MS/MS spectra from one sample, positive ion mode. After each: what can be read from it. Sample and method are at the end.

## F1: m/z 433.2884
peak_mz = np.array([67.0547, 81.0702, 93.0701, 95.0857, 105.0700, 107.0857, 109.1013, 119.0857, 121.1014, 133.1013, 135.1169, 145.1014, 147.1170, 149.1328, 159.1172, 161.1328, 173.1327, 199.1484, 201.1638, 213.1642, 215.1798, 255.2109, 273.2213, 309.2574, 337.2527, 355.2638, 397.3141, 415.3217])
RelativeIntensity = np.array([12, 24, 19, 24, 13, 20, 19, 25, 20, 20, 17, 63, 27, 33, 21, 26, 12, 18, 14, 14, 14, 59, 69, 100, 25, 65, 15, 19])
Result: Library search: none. Formula candidates: C25H41N2O2S+ 0.51. If right, neutral C25H40N2O2S, [M+H]+. Under C25H41N2O2S+: fragment formulas: 355.2638 C24H35O2+, 337.2527 C24H33O+, 309.2574 C23H33+, 273.2213 C19H29O+, 255.2109 C19H27+, 215.1798 C16H23+, 213.1642 C16H21+, 201.1638 C15H21+, 199.1484 C15H19+, 173.1327 C13H17+, 161.1328 C12H17+, 159.1172 C12H15+, 149.1328 C11H17+, 147.1170 C11H15+, 145.1014 C11H13+, 135.1169 C10H15+, 119.0857 C9H11+, 109.1013 C8H13+, 107.0857 C8H11+, 105.0700 C8H9+, 95.0857 C7H11+, 93.0701 C7H9+, 81.0702 C6H9+, 67.0547 C5H7+. Observed at 316 s.

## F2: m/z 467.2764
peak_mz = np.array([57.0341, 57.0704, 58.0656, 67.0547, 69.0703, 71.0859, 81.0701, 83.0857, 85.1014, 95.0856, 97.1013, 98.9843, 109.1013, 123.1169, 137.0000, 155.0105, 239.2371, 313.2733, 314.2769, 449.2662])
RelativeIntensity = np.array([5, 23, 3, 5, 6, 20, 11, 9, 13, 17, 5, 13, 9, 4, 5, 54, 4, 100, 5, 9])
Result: Best ion formula, uncertain: C22H44O8P+. Likely class: Glycerophospholipids. Estimated probability 0.68. Observed at 309 s.
Peak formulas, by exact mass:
m/z 57.0341 C3H5O+
m/z 57.0704 C4H9+
m/z 67.0547 C5H7+
m/z 69.0703 C5H9+
m/z 71.0859 C5H11+
m/z 81.0701 C6H9+
m/z 83.0857 C6H11+
m/z 85.1014 C6H13+
m/z 95.0856 C7H11+
m/z 97.1013 C7H13+
m/z 98.9843 H4O4P+
m/z 109.1013 C8H13+
m/z 123.1169 C9H15+
m/z 137.0000 C3H6O4P+
m/z 155.0105 C3H8O5P+
m/z 313.2733 C19H37O3+
m/z 449.2662 C22H42O7P+ loss of H2O

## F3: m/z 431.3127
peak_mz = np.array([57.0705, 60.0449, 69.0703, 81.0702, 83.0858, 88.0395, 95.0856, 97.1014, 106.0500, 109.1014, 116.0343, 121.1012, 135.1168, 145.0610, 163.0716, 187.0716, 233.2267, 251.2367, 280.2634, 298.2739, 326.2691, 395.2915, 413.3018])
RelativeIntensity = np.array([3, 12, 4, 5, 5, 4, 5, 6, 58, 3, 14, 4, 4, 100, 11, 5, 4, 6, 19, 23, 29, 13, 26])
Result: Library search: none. Formula candidates: C22H43N2O6+ 0.57. If right, neutral C22H42N2O6, [M+H]+. Under C22H43N2O6+: fragment formulas: 413.3018 C22H41N2O5+, 395.2915 C22H39N2O4+, 326.2691 C19H36NO3+, 298.2739 C18H36NO2+, 280.2634 C18H34NO+, 251.2367 C17H31O+, 233.2267 C17H29+, 187.0716 C7H11N2O4+, 163.0716 C5H11N2O4+, 145.0610 C5H9N2O3+, 135.1168 C10H15+, 116.0343 C4H6NO3+, 106.0500 C3H8NO3+, 97.1014 C7H13+, 95.0856 C7H11+, 83.0858 C6H11+, 81.0702 C6H9+, 60.0449 C2H6NO+. Mass differences fit H2O to 413.3018, 2 H2O to 395.2915. Observed at 310 s.

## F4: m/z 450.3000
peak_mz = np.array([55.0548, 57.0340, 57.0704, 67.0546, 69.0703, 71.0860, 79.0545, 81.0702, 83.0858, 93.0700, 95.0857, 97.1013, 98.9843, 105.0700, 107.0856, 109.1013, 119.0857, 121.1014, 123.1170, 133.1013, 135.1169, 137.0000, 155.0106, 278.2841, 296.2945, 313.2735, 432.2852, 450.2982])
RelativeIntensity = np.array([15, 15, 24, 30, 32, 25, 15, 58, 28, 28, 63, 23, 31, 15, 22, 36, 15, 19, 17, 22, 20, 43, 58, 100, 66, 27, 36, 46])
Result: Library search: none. Formula: undetermined. Low-mass fragments fit 135.1169 C10H15+, 123.1170 C9H15+, 119.0857 C9H11+, 109.1013 C8H13+, 107.0856 C8H11+, 105.0700 C8H9+, 97.1013 C7H13+, 95.0857 C7H11+, 93.0700 C7H9+, 83.0858 C6H11+, 81.0702 C6H9+, 79.0545 C6H7+, 71.0860 C5H11+, 69.0703 C5H9+, 67.0546 C5H7+, 57.0704 C4H9+, 57.0340 C3H5O+, 55.0548 C4H7+. Observed at 309 s.

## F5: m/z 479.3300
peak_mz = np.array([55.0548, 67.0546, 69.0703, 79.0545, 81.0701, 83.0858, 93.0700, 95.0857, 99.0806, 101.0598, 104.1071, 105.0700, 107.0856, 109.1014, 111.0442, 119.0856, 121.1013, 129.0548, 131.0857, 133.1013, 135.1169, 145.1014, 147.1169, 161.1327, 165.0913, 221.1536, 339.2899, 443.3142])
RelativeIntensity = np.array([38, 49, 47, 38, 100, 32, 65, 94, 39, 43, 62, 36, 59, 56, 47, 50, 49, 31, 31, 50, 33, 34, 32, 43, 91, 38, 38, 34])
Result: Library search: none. Formula candidates: C27H47N2O3S+ 0.29. Low-mass fragments fit 161.1327 C12H17+, 147.1169 C11H15+, 145.1014 C11H13+, 135.1169 C10H15+, 131.0857 C10H11+, 119.0856 C9H11+, 109.1014 C8H13+, 107.0856 C8H11+, 105.0700 C8H9+, 104.1071 C5H14NO+, 95.0857 C7H11+, 93.0700 C7H9+, 83.0858 C6H11+, 81.0701 C6H9+, 79.0545 C6H7+, 69.0703 C5H9+, 67.0546 C5H7+, 55.0548 C4H7+. Often a marker: 104.1071 (choline); isomers are possible. Observed at 313 s.

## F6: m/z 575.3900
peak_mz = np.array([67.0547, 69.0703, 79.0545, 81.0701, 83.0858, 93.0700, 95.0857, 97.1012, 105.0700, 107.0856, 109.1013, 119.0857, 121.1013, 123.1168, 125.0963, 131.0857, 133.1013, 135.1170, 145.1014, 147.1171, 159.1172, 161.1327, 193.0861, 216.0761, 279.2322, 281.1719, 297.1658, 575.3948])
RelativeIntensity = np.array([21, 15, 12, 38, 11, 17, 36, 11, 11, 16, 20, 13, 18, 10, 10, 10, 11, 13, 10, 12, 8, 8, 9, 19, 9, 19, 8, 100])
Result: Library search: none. Formula candidates: C29H55N2O9+ 0.14. Low-mass fragments fit 161.1327 C12H17+, 159.1172 C12H15+, 147.1171 C11H15+, 145.1014 C11H13+, 135.1170 C10H15+, 131.0857 C10H11+, 123.1168 C9H15+, 119.0857 C9H11+, 109.1013 C8H13+, 107.0856 C8H11+, 105.0700 C8H9+, 97.1012 C7H13+, 95.0857 C7H11+, 93.0700 C7H9+, 83.0858 C6H11+, 81.0701 C6H9+, 79.0545 C6H7+, 69.0703 C5H9+, 67.0547 C5H7+. Observed at 317 s.

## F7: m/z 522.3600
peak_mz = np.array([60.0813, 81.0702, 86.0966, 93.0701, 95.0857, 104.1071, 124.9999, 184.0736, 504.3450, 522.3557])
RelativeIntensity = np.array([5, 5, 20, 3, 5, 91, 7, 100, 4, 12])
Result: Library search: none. Formula candidates: C33H48NO4+ 0.20. Low-mass fragments fit 104.1071 C5H14NO+, 86.0966 C5H12N+. Often a marker: 104.1071 (choline); isomers are possible. Observed at 311 s.

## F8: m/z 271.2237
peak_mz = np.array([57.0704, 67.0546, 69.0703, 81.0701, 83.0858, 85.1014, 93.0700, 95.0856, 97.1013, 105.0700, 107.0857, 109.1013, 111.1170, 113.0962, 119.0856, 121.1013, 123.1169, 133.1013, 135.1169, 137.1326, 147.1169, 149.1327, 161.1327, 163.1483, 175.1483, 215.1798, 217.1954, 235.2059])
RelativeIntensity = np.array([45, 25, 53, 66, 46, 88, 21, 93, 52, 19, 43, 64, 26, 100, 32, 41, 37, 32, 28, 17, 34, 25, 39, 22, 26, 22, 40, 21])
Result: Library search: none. Formula: undetermined. Low-mass fragments fit 69.0703 C5H9+, 67.0546 C5H7+, 57.0704 C4H9+. Observed at 315 s.

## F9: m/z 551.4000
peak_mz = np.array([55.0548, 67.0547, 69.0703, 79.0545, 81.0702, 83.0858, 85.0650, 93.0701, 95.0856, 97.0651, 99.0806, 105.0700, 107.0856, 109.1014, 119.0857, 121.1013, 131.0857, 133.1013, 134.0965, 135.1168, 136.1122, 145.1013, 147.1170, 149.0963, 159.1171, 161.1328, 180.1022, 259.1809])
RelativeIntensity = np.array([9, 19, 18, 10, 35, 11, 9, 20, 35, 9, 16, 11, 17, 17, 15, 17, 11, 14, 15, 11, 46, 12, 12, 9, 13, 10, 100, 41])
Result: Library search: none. Formula: undetermined. Low-mass fragments fit 161.1328 C12H17+, 159.1171 C12H15+, 147.1170 C11H15+, 145.1013 C11H13+, 136.1122 C9H14N+, 135.1168 C10H15+, 134.0965 C9H12N+, 131.0857 C10H11+, 119.0857 C9H11+, 109.1014 C8H13+, 107.0856 C8H11+, 105.0700 C8H9+, 95.0856 C7H11+, 93.0701 C7H9+, 83.0858 C6H11+, 81.0702 C6H9+, 79.0545 C6H7+, 69.0703 C5H9+, 67.0547 C5H7+, 55.0548 C4H7+. Observed at 305 s.

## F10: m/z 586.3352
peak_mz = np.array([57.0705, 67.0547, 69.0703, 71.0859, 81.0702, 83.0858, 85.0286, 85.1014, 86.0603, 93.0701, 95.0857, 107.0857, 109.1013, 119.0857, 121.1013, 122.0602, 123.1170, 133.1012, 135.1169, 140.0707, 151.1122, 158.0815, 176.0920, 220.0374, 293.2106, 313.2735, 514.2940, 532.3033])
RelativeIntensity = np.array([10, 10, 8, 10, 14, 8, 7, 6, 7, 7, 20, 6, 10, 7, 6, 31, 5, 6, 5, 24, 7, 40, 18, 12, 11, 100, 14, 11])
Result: Best ion formula, uncertain: C26H53NO11P+. Estimated probability 0.72. Observed at 306 s.
Peak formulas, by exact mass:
m/z 57.0705 C4H9+
m/z 67.0547 C5H7+
m/z 69.0703 C5H9+
m/z 71.0859 C5H11+
m/z 81.0702 C6H9+
m/z 83.0858 C6H11+
m/z 85.0286 C4H5O2+
m/z 85.1014 C6H13+
m/z 86.0603 C4H8NO+
m/z 93.0701 C7H9+
m/z 95.0857 C7H11+
m/z 107.0857 C8H11+
m/z 109.1013 C8H13+
m/z 119.0857 C9H11+
m/z 122.0602 C7H8NO+
m/z 123.1170 C9H15+
m/z 135.1169 C10H15+
m/z 140.0707 C7H10NO2+
m/z 151.1122 C10H15O+
m/z 158.0815 C7H12NO3+
m/z 176.0920 C7H14NO4+
m/z 220.0374 C7H11NO5P+
m/z 293.2106 C18H29O3+
m/z 313.2735 C19H37O3+
m/z 514.2940 C26H45NO7P+ loss of H8O4
m/z 532.3033 C26H47NO8P+ loss of 3 H2O

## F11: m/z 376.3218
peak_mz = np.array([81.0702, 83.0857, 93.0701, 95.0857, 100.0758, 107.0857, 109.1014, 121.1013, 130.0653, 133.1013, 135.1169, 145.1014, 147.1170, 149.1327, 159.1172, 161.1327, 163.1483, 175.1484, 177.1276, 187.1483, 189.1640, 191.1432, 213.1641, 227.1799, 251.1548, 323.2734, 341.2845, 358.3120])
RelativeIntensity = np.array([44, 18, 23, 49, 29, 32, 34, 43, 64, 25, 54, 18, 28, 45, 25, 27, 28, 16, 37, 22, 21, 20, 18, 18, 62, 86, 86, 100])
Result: [M+H]+ of C24H41NO2; a weak lead is CC(CCC(N)=O)C1CCC2C3CCC4CC(O)CCC4(C)C3CCC12C or something close to it. Likely class: Steroids and steroid derivatives. Estimated probability 0.51. Observed at 306 s.
Chance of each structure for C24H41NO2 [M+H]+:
0.40 CC(CCC(N)=O)C1CCC2C3CCC4CC(O)CCC4(C)C3CCC12C
0.10 CC(CCC(N)=O)C1CCC2C3C(O)CC4CCCCC4(C)C3CCC12C
0.50 none of these
Peak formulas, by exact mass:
m/z 81.0702 C6H9+
m/z 83.0857 C6H11+
m/z 93.0701 C7H9+
m/z 95.0857 C7H11+
m/z 100.0758 C5H10NO+
m/z 107.0857 C8H11+
m/z 109.1014 C8H13+
m/z 130.0653 C9H8N+
m/z 135.1169 C10H15+
m/z 145.1014 C11H13+
m/z 147.1170 C11H15+
m/z 149.1327 C11H17+
m/z 159.1172 C12H15+
m/z 161.1327 C12H17+
m/z 163.1483 C12H19+
m/z 175.1484 C13H19+
m/z 177.1276 C12H17O+
m/z 187.1483 C14H19+
m/z 189.1640 C14H21+
m/z 191.1432 C13H19O+
m/z 323.2734 C24H35+ loss of 2 H2O + NH3
m/z 341.2845 C24H37O+ loss of H2O + NH3
m/z 358.3120 C24H40NO+ loss of H2O

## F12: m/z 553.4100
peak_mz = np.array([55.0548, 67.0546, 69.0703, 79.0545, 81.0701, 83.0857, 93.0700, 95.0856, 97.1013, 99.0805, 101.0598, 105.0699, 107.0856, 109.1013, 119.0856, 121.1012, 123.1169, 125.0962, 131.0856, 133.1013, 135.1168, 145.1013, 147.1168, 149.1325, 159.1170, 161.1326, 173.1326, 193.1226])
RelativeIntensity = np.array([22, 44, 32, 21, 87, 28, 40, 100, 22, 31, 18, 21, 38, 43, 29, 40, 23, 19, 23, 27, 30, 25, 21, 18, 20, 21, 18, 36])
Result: Best ion formula, uncertain: C32H57O7+. Another ion of the same compound would help confirm this. Estimated probability 0.90. Observed at 316 s.
Peak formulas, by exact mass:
m/z 55.0548 C4H7+
m/z 67.0546 C5H7+
m/z 69.0703 C5H9+
m/z 79.0545 C6H7+
m/z 81.0701 C6H9+
m/z 83.0857 C6H11+
m/z 93.0700 C7H9+
m/z 95.0856 C7H11+
m/z 97.1013 C7H13+
m/z 99.0805 C6H11O+
m/z 101.0598 C5H9O2+
m/z 105.0699 C8H9+
m/z 107.0856 C8H11+
m/z 109.1013 C8H13+
m/z 119.0856 C9H11+
m/z 123.1169 C9H15+
m/z 125.0962 C8H13O+
m/z 131.0856 C10H11+
m/z 135.1168 C10H15+
m/z 145.1013 C11H13+
m/z 147.1168 C11H15+
m/z 149.1325 C11H17+
m/z 159.1170 C12H15+
m/z 161.1326 C12H17+
m/z 173.1326 C13H17+
m/z 193.1226 C12H17O2+

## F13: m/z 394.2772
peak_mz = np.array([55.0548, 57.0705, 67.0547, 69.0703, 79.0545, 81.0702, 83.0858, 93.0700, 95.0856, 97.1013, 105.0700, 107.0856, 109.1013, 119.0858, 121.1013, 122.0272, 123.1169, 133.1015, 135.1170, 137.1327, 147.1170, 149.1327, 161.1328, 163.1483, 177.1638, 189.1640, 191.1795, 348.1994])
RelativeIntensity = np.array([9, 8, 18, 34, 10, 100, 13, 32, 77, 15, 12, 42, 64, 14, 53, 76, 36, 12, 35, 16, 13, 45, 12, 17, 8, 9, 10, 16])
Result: Tentatively S-geranylgeranyl-cysteine, CC(C)=CCCC(C)=CCCC(C)=CCCC(C)=CCSCC(N)C(=O)O (C23H39NO2S, [M+H]+). Likely class: Prenol lipids. Estimated probability 0.59. Observed at 313 s.
Chance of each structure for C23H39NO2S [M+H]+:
0.59 S-geranylgeranyl-cysteine, CC(C)=CCCC(C)=CCCC(C)=CCCC(C)=CCSCC(N)C(=O)O
0.06 CC(C)=CCCC(C)=CCC(C=C(C)CCC=C(C)C)SCC(N)C(=O)O
0.05 CC(C)=CCCC(C)=CCCC(C)=CCCC(C)=CCNC(CS)C(=O)O
0.03 CC(C)=CCCC(C)=CCCC(C)=CCCC(C)=CCOC(=O)C(N)CS
0.27 none of these
Peak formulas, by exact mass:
m/z 55.0548 C4H7+
m/z 57.0705 C4H9+
m/z 67.0547 C5H7+
m/z 69.0703 C5H9+
m/z 79.0545 C6H7+
m/z 81.0702 C6H9+
m/z 83.0858 C6H11+
m/z 93.0700 C7H9+
m/z 95.0856 C7H11+
m/z 97.1013 C7H13+
m/z 105.0700 C8H9+
m/z 107.0856 C8H11+
m/z 109.1013 C8H13+
m/z 119.0858 C9H11+
m/z 122.0272 C3H8NO2S+
m/z 123.1169 C9H15+
m/z 135.1170 C10H15+
m/z 137.1327 C10H17+
m/z 147.1170 C11H15+
m/z 149.1327 C11H17+
m/z 161.1328 C12H17+
m/z 163.1483 C12H19+
m/z 177.1638 C13H21+
m/z 189.1640 C14H21+
m/z 191.1795 C14H23+

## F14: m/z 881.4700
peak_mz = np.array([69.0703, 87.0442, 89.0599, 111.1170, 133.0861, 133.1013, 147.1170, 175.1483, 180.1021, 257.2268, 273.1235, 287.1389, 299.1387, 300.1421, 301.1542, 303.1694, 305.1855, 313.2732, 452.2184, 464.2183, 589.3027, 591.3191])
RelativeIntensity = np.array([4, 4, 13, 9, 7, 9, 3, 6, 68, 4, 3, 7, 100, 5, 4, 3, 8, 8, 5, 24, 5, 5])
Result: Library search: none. Formula: undetermined. Low-mass fragments fit 111.1170 C8H15+, 89.0599 C4H9O2+. Observed at 308 s.

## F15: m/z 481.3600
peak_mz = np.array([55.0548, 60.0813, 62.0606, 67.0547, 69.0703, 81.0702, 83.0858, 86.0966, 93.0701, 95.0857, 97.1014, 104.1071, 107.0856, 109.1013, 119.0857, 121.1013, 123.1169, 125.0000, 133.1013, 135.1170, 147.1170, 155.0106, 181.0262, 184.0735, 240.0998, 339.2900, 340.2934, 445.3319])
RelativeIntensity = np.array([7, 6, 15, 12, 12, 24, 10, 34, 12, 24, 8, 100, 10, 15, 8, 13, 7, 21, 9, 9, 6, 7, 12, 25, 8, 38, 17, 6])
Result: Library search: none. Formula: undetermined. Low-mass fragments fit 147.1170 C11H15+, 135.1170 C10H15+, 123.1169 C9H15+, 119.0857 C9H11+, 109.1013 C8H13+, 107.0856 C8H11+, 104.1071 C5H14NO+, 97.1014 C7H13+, 95.0857 C7H11+, 93.0701 C7H9+, 86.0966 C5H12N+, 83.0858 C6H11+, 81.0702 C6H9+, 69.0703 C5H9+, 67.0547 C5H7+, 62.0606 C2H8NO+, 60.0813 C3H10N+, 55.0548 C4H7+. Often a marker: 104.1071 (choline); isomers are possible. Observed at 312 s.

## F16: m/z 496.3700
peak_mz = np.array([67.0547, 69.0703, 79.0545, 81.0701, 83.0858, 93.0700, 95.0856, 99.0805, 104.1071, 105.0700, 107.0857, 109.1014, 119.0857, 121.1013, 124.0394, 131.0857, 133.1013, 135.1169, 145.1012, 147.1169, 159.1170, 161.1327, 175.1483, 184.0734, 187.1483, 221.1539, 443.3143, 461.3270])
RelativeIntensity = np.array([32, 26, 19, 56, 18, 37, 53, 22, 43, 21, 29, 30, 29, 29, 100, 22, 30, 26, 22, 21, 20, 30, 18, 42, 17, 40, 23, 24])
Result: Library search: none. Formula: undetermined. Low-mass fragments fit 161.1327 C12H17+, 159.1170 C12H15+, 147.1169 C11H15+, 145.1012 C11H13+, 135.1169 C10H15+, 131.0857 C10H11+, 119.0857 C9H11+, 109.1014 C8H13+, 107.0857 C8H11+, 105.0700 C8H9+, 104.1071 C5H14NO+, 95.0856 C7H11+, 93.0700 C7H9+, 83.0858 C6H11+, 81.0701 C6H9+, 79.0545 C6H7+, 69.0703 C5H9+, 67.0547 C5H7+. Often a marker: 104.1071 (choline); isomers are possible. Observed at 316 s.

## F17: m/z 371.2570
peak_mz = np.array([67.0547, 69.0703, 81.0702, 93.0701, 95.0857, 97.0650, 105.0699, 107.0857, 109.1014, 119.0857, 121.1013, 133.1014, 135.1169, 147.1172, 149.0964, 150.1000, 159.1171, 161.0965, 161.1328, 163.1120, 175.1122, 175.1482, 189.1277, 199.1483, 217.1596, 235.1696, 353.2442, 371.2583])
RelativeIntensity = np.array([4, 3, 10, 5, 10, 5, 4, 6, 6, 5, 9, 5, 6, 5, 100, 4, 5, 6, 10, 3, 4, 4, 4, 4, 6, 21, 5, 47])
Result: [M+H]+ of C24H34O3, probably 3-oxochola-4,6-dien-24-oate, CC(CCC(=O)O)C1CCC2C3C=CC4=CC(=O)CCC4(C)C3CCC12C. Likely class: Steroids and steroid derivatives. Estimated probability 0.87. Observed at 310 s.
Chance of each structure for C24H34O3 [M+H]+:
0.87 3-oxochola-4,6-dien-24-oate, CC(CCC(=O)O)C1CCC2C3C=CC4=CC(=O)CCC4(C)C3CCC12C
0.13 none of these
Peak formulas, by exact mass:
m/z 81.0702 C6H9+
m/z 93.0701 C7H9+
m/z 95.0857 C7H11+
m/z 97.0650 C6H9O+
m/z 107.0857 C8H11+
m/z 109.1014 C8H13+
m/z 119.0857 C9H11+
m/z 135.1169 C10H15+
m/z 147.1172 C11H15+
m/z 149.0964 C10H13O+
m/z 159.1171 C12H15+
m/z 161.0965 C11H13O+
m/z 161.1328 C12H17+
m/z 217.1596 C15H21O+
m/z 235.1696 C15H23O2+
m/z 371.2583 precursor

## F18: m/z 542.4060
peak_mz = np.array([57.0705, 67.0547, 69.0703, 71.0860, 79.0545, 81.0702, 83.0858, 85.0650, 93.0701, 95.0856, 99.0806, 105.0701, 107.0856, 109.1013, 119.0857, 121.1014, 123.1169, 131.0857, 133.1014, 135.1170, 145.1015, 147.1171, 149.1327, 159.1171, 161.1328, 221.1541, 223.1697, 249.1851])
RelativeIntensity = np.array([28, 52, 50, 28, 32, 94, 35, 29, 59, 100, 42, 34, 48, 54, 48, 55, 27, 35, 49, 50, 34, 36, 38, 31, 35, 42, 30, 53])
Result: Ion C30H56NO7+, likely [M+NH4]+ of C30H52O7; structure open. A better scan would help confirm this. Estimated probability 0.88. Observed at 308 s.
Peak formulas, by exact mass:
m/z 57.0705 C4H9+
m/z 67.0547 C5H7+
m/z 69.0703 C5H9+
m/z 71.0860 C5H11+
m/z 79.0545 C6H7+
m/z 81.0702 C6H9+
m/z 83.0858 C6H11+
m/z 85.0650 C5H9O+
m/z 93.0701 C7H9+
m/z 95.0856 C7H11+
m/z 99.0806 C6H11O+
m/z 105.0701 C8H9+
m/z 107.0856 C8H11+
m/z 109.1013 C8H13+
m/z 119.0857 C9H11+
m/z 123.1169 C9H15+
m/z 131.0857 C10H11+
m/z 135.1170 C10H15+
m/z 145.1015 C11H13+
m/z 147.1171 C11H15+
m/z 149.1327 C11H17+
m/z 159.1171 C12H15+
m/z 161.1328 C12H17+
m/z 221.1541 C14H21O2+
m/z 223.1697 C14H23O2+
m/z 249.1851 C16H25O2+

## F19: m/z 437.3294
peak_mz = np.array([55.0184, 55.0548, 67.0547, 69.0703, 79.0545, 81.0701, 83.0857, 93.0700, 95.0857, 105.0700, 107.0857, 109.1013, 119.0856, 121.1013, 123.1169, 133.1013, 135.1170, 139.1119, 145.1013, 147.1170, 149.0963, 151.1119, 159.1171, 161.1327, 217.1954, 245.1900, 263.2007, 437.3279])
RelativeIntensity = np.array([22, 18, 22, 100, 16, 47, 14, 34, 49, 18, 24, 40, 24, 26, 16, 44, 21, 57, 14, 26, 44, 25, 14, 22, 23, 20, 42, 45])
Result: Best ion formula, uncertain: C26H45O5+. A better scan would help confirm this. Estimated probability 0.74. Observed at 306 s.
Peak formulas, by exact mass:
m/z 55.0184 C3H3O+
m/z 55.0548 C4H7+
m/z 67.0547 C5H7+
m/z 69.0703 C5H9+
m/z 79.0545 C6H7+
m/z 81.0701 C6H9+
m/z 83.0857 C6H11+
m/z 93.0700 C7H9+
m/z 95.0857 C7H11+
m/z 105.0700 C8H9+
m/z 107.0857 C8H11+
m/z 109.1013 C8H13+
m/z 119.0856 C9H11+
m/z 123.1169 C9H15+
m/z 135.1170 C10H15+
m/z 139.1119 C9H15O+
m/z 145.1013 C11H13+
m/z 147.1170 C11H15+
m/z 149.0963 C10H13O+
m/z 151.1119 C10H15O+
m/z 159.1171 C12H15+
m/z 161.1327 C12H17+
m/z 217.1954 C16H25+
m/z 245.1900 C17H25O+
m/z 263.2007 C17H27O2+
m/z 437.3279 precursor

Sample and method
MS platform: Q Exactive
Run type: blank
Method: C18 positive ESI, Q Exactive
Project: Amerindians UrbanizationGradient
